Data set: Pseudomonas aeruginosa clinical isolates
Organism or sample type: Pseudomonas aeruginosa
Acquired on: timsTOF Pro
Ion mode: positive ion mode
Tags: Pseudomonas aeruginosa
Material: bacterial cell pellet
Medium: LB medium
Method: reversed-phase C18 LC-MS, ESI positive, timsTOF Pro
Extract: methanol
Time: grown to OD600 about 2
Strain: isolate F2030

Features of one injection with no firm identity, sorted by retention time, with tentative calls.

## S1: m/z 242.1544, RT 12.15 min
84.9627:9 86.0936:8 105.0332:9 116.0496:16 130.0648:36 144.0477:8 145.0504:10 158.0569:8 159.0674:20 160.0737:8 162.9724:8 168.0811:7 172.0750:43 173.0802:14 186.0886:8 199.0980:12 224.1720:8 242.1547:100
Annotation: The ion is C16H20NO+.

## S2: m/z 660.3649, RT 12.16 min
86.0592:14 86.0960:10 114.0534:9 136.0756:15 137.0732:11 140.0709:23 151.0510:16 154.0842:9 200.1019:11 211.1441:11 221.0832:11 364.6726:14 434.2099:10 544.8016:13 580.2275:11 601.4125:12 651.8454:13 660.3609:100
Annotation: By mass alone: 140.0709 C7H10NO2+, 136.0756 C8H10NO+, 86.0960 C5H12N+. Often a marker: 136.0756 (tyrosine immonium), 86.0960 (leucine or isoleucine immonium); isomers are possible. No formula scored well. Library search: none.

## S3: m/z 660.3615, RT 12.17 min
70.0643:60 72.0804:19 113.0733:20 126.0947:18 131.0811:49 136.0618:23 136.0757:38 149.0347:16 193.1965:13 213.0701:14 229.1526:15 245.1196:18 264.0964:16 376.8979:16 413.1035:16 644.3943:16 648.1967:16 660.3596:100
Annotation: By mass alone: 136.0757 C8H10NO+, 136.0618 C5H6N5+, 131.0811 C5H11N2O2+, 72.0804 C4H10N+. Often a marker: 136.0757 (tyrosine immonium), 136.0618 (protonated adenine); isomers are possible. No formula scored well. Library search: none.

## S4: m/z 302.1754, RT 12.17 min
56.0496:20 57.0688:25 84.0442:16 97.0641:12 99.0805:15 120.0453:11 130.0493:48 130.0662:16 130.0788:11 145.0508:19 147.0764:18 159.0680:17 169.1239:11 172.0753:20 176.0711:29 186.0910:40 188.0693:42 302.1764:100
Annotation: Best ion formula, uncertain: C18H24NO3+. (p = 0.87).
Peak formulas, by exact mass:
- 56.0496 C3H6N+
- 84.0442 C4H6NO+
- 97.0641 C6H9O+
- 99.0805 C6H11O+
- 120.0453 C7H6NO+ (loss of C11H18O2)
- 130.0493 C5H8NO3+ (loss of C13H16)
- 130.0662 C9H8N+ (loss of C9H16O3)
- 130.0788 C10H10+•
- 159.0680 C10H9NO+•
- 172.0753 C11H10NO+ (loss of C7H14O2)
- 176.0711 C10H10NO2+ (loss of C8H14O)
- 186.0910 C12H12NO+ (loss of C6H12O2)
- 302.1764 C18H24NO3+ precursor

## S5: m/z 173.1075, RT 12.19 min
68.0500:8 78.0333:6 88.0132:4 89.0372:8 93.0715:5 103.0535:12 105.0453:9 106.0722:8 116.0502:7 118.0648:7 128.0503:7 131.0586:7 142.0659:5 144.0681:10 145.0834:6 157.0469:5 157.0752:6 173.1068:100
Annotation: Best ion formula, uncertain: C11H13N2+. (p = 0.87).
Peak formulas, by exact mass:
- 68.0500 C4H6N+ (loss of C7H7N)
- 78.0333 C5H4N+ (loss of C6H9N)
- 103.0535 C8H7+ (loss of C3H6N2)
- 105.0453 C6H5N2+ (loss of C5H8)
- 116.0502 C8H6N+ (loss of C3H7N)
- 118.0648 C8H8N+ (loss of C3H5N)
- 128.0503 C9H6N+ (loss of C2H7N)
- 142.0659 C10H8N+ (loss of CH5N)
- 144.0681 C9H8N2+•
- 157.0752 C10H9N2+ (loss of CH4)
- 173.1068 C11H13N2+ precursor

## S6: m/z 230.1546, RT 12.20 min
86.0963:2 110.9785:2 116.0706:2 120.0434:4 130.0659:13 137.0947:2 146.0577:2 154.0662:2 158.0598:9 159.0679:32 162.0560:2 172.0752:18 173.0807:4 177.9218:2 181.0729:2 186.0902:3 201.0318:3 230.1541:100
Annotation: Likely formula C15H19NO ([M+H]+, ion C15H20NO+). This scan alone may not settle the call. (p = 0.78).
Possible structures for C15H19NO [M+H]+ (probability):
- 2-hexyl-1H-quinolin-4-one, CCCCCCc1cc(=O)c2ccccc2[nH]1 (in silico) 0.09
- 2-(2,3-dimethylbutyl)quinoline-4-one, CC(C)C(C)Cc1cc(=O)c2ccccc2[nH]1 0.05
- not listed 0.86
Peak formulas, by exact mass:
- 86.0963 C5H12N+ (loss of C10H8O)
- 130.0659 C9H8N+ (loss of C6H12O)
- 158.0598 C10H8NO+ (loss of C5H12)
- 159.0679 C10H9NO+•
- 172.0752 C11H10NO+ (loss of C4H10)
- 230.1541 C15H20NO+ precursor

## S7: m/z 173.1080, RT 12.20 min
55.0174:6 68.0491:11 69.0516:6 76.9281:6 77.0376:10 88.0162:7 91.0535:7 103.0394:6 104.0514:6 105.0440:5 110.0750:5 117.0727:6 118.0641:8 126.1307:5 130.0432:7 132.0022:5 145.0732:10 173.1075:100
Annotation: Best ion formula, uncertain: C11H13N2+. This scan alone may not settle the call.

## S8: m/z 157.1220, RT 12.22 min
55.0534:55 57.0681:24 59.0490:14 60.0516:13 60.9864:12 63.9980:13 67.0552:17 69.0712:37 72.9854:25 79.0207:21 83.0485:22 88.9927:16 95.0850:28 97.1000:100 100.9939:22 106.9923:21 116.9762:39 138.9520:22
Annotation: Precursor loses C2H4O2 to 97.1000. By mass alone: 95.0850 C7H11+, 59.0490 C3H7O+. No formula scored well. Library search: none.

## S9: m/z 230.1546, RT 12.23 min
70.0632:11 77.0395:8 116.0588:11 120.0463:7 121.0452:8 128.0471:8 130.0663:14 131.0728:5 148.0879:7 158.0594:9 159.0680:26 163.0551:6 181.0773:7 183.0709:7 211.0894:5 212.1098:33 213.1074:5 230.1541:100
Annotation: The ion is C15H20NO+. This scan alone may not settle the call.

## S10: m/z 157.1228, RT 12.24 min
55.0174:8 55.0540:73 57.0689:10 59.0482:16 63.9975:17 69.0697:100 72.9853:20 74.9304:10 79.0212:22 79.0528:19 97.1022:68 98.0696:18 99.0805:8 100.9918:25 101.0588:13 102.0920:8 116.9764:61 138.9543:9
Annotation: Precursor loses C2H4O2 to 97.1022. By mass alone: 102.0920 C5H12NO+, 99.0805 C6H11O+, 69.0697 C5H9+, 55.0540 C4H7+, 55.0174 C3H3O+. No formula scored well. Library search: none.

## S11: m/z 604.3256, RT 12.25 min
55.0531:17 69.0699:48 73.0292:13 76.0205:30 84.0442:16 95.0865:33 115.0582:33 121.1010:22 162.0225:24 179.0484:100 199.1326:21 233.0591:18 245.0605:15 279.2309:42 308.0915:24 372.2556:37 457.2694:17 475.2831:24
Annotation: Precursor loses C5H7NO3 to 475.2831. By mass alone: 121.1010 C9H13+, 84.0442 C4H6NO+, 69.0699 C5H9+. Often a marker: 84.0442 (glutamate or glutamine fragment); isomers are possible. No formula scored well. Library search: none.

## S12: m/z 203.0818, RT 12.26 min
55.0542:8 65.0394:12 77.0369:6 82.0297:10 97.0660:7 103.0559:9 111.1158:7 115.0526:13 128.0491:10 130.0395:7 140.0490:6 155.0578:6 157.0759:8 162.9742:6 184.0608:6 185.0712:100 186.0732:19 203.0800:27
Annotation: [M+H]+ of C11H10N2O2; best candidate, uncertain: Vasicinone, O=c1c2ccccc2nc2n1CCC2O. (p = 0.61).
Possible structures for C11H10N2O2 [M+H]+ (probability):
- Vasicinone, O=c1c2ccccc2nc2n1CCC2O 0.61
- not listed 0.39
Peak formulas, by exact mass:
- 55.0542 C4H7+ (loss of C7H4N2O2)
- 65.0394 C5H5+ (loss of C6H6N2O2)
- 82.0297 C4H4NO+ (loss of C7H7NO)
- 128.0491 C9H6N+ (loss of C2H5NO2)
- 140.0490 C10H6N+ (loss of CH5NO2)
- 157.0759 C10H9N2+ (loss of CH2O2)
- 185.0712 C11H9N2O+ (loss of H2O)
- 203.0800 C11H11N2O2+ precursor

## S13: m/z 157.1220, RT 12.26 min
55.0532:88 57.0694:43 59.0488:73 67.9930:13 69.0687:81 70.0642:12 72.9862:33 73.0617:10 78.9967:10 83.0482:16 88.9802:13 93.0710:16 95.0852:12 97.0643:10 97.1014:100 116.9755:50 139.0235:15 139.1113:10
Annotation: Precursor loses C2H4O2 to 97.1014. By mass alone: 97.1014 C7H13+, 95.0852 C7H11+, 59.0488 C3H7O+, 57.0694 C4H9+. No formula scored well. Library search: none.

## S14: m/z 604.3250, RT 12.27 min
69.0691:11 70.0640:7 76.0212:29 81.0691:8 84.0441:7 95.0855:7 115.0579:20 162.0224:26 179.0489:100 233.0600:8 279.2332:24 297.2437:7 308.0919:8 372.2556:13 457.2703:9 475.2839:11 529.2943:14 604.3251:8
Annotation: Best ion formula, uncertain: C34H47NNaO7+. This spectrum alone may not be enough to confirm it. (p = 0.59).
Possible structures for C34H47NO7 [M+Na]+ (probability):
- CC(CCC(=O)O)C1CCC2C3C(O)CC4CC(OC(=O)CC5C(=O)Nc6ccccc65)CCC4(C)C3CC(O)C12C (in silico) 0.11
- not listed 0.89
Peak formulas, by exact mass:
- 69.0691 C5H9+
- 81.0691 C6H9+
- 84.0441 C4H6NO+
- 95.0855 C7H11+
- 179.0489 C13H7O+
- 233.0600 C16H9O2+
- 297.2437 C18H33O3+
- 308.0919 C18H14NO4+
- 457.2703 C29H38NaO3+ (loss of C5H9NO4)
- 604.3251 C34H47NNaO7+ precursor

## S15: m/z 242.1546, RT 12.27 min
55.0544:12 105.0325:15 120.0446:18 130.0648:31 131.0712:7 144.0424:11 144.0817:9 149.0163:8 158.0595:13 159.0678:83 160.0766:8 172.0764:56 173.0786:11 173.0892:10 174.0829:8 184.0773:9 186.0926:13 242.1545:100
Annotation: The ion is C16H20NO+. This scan alone may not settle the call. (p = 0.93).
Peak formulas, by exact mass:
- 55.0544 C4H7+ (loss of C12H13NO)
- 120.0446 C7H6NO+ (loss of C9H14)
- 130.0648 C9H8N+ (loss of C7H12O)
- 144.0817 C10H10N+ (loss of C6H10O)
- 158.0595 C10H8NO+ (loss of C6H12)
- 159.0678 C10H9NO+•
- 160.0766 C10H10NO+ (loss of C6H10)
- 172.0764 C11H10NO+ (loss of C5H10)
- 242.1545 C16H20NO+ precursor
